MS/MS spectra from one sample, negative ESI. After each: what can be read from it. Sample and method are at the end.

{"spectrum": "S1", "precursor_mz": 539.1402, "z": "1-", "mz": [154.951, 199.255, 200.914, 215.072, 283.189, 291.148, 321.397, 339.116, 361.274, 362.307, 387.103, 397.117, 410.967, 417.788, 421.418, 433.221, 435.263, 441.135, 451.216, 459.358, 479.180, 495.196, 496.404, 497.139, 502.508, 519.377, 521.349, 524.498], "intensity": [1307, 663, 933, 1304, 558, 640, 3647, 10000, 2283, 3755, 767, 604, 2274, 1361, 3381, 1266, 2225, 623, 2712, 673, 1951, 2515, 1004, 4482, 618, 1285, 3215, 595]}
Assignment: Best ion formula, uncertain: C24H27O14-. Much of the strong signal is not assigned to this ion. Eluted at 42.2 min. Collision energy 35.

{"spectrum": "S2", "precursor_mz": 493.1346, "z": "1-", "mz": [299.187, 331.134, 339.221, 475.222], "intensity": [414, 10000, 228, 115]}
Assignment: Best ion formula, uncertain: C23H25O12-. This ion alone may not settle the call. Eluted at 42.1 min. Collision energy 35.

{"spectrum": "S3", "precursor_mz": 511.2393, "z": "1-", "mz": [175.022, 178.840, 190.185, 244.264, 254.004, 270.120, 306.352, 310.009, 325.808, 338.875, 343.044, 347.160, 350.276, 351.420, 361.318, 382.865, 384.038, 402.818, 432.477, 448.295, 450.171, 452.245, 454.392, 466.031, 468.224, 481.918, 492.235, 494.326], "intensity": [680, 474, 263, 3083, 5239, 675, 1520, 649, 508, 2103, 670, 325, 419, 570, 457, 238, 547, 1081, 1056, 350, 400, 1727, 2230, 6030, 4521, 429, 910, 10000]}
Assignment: The ion is C22H39O13-. A better scan would help confirm this. Much of the strong signal is not assigned to this ion. Eluted at 42.1 min. Collision energy 35.

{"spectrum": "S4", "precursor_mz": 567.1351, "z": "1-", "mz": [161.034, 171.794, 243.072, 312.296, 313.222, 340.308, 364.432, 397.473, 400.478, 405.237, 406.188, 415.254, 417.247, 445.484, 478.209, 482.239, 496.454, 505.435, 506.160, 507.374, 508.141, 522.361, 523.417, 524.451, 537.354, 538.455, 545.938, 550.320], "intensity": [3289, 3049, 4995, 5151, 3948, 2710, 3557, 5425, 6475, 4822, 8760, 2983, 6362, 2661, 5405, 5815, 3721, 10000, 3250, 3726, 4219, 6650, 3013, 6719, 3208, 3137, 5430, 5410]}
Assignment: Best ion formula, uncertain: C25H27O15-. Much of the strong signal is not assigned to this ion. Eluted at 42.0 min. Collision energy 35.

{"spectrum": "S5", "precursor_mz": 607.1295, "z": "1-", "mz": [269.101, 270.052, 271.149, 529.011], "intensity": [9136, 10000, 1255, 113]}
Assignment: Best ion formula, uncertain: C27H27O16-. A better scan would help confirm this. Eluted at 42.1 min. Collision energy 35.

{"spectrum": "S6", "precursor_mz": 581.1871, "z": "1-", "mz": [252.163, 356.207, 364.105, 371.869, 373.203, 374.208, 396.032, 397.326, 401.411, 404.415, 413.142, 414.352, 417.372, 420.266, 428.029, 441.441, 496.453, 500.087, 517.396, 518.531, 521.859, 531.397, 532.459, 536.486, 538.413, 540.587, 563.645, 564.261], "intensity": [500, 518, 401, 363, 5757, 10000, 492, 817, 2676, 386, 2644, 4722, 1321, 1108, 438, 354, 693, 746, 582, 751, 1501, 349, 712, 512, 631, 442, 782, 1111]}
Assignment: Best ion formula, uncertain: C27H33O14-. Eluted at 42.0 min. Collision energy 35.

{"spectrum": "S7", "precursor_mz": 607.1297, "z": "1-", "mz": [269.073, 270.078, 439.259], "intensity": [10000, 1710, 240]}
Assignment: Best ion formula, uncertain: C27H27O16-. A better scan would help confirm this. Much of the strong signal is not assigned to this ion. Eluted at 42.0 min. Collision energy 35.

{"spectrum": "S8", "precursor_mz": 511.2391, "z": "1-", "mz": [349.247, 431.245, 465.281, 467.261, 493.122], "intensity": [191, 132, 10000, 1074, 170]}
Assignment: The ion is C22H39O13-. A better scan would help confirm this. Much of the strong signal is not assigned to this ion. Eluted at 42.0 min. Collision energy 35.

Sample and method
Listed for the study as a whole: Petroselinum crispum, blank sample
Acquired on: LTQ-FT (Thermo Fisher Scientific)
Sample: tissue: root; treatment: cultivation shelf grown; organism: Petroselinum crispum; cultivar: Paramount
Data set: LC-MS analysis of parsley
